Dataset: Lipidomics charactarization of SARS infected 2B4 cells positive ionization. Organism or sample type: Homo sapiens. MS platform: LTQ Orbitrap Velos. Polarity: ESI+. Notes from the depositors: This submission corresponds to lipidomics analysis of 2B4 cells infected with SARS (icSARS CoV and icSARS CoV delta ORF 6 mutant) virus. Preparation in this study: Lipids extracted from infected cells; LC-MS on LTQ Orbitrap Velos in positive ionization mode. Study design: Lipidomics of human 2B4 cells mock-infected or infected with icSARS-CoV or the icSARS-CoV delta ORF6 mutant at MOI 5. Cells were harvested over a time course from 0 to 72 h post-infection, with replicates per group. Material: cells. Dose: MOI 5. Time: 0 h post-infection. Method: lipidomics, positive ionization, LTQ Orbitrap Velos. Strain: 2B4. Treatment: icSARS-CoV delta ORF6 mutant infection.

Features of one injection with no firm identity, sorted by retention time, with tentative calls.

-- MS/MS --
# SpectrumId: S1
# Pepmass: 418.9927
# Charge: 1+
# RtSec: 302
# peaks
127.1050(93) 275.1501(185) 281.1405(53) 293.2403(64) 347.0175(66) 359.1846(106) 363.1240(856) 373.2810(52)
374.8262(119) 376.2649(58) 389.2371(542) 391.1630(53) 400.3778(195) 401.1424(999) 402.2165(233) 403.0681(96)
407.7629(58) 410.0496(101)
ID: Likely inorganic or metal-containing ion. This scan alone may not settle the call. Estimated probability 0.78.

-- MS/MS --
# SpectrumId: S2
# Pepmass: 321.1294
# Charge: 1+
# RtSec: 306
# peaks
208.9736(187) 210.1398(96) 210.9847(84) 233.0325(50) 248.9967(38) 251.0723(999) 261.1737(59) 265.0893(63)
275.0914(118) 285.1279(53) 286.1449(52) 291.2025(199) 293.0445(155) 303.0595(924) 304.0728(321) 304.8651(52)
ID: Best ion formula, uncertain: C15H22NaO6+. This scan alone may not settle the call. Much of the strong signal is not assigned to this ion.

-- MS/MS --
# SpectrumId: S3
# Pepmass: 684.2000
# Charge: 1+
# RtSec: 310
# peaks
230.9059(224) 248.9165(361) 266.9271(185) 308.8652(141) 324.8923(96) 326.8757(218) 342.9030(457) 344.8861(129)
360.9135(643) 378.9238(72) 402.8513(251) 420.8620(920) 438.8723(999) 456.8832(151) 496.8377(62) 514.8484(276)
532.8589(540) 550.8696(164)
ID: Likely siloxane background ion. This scan alone may not settle the call. Estimated probability 0.93.

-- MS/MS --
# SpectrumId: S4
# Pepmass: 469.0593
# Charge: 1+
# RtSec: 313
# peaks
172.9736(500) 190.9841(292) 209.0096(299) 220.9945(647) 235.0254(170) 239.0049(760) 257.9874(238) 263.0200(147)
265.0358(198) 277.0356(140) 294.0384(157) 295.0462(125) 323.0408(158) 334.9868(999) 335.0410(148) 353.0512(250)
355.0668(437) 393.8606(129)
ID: Likely metal adduct ion. Estimated probability 0.51.

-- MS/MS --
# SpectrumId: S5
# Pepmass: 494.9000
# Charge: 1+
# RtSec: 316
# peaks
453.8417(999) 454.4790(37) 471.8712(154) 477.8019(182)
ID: Likely inorganic or metal-containing ion. Estimated probability 0.65.

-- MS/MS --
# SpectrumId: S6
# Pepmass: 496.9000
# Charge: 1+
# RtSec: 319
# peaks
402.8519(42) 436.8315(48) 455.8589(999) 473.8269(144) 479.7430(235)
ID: Likely inorganic or metal-containing ion. Estimated probability 0.80.

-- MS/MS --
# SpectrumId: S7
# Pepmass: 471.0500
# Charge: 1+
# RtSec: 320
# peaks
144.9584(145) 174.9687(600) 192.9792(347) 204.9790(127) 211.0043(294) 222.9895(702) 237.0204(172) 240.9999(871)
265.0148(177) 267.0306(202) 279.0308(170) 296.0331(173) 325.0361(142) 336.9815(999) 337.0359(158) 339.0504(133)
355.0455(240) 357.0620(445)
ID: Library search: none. Tentative formulas, best first: C18H19N2O9S2+ 0.17.

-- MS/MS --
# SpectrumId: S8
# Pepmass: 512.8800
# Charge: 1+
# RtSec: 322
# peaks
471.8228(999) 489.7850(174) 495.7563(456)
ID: Likely inorganic or metal-containing ion. Estimated probability 0.65.

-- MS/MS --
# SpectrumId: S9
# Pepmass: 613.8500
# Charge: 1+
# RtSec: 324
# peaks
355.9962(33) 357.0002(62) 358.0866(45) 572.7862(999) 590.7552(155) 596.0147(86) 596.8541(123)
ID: Likely inorganic or metal-containing ion. This scan alone may not settle the call. Estimated probability 0.78.

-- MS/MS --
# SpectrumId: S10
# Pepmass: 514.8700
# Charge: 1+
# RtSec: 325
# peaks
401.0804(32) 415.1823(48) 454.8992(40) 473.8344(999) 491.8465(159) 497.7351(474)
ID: Likely inorganic or metal-containing ion. Estimated probability 0.80.

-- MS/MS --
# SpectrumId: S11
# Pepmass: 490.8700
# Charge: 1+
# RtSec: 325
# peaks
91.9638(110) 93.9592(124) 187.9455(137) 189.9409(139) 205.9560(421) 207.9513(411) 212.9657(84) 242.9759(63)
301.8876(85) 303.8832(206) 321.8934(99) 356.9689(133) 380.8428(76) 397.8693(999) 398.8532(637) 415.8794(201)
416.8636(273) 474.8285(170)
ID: Likely inorganic or metal-containing ion. Estimated probability 0.80.

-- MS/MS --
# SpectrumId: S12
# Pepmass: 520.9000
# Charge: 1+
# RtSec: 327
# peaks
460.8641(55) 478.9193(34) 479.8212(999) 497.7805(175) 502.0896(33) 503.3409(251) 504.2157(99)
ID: Likely inorganic or metal-containing ion. This scan alone may not settle the call. Estimated probability 0.78.

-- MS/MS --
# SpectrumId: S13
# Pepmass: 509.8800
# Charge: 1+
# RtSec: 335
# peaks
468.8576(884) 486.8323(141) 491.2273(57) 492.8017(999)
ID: Likely inorganic or metal-containing ion. Estimated probability 0.80.

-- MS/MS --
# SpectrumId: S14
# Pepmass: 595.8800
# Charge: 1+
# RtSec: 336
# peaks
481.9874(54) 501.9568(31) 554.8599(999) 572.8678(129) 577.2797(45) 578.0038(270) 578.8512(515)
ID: Likely inorganic or metal-containing ion. This scan alone may not settle the call. Estimated probability 0.78.

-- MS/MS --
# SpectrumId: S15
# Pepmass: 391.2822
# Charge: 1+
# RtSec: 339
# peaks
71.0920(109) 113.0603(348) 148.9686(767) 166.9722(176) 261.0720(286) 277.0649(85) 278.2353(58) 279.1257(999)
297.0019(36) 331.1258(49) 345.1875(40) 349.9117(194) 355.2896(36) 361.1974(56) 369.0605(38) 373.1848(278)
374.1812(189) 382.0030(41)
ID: Best ion formula, uncertain: C24H39O4+. This scan alone may not settle the call. Much of the strong signal is not assigned to this ion.
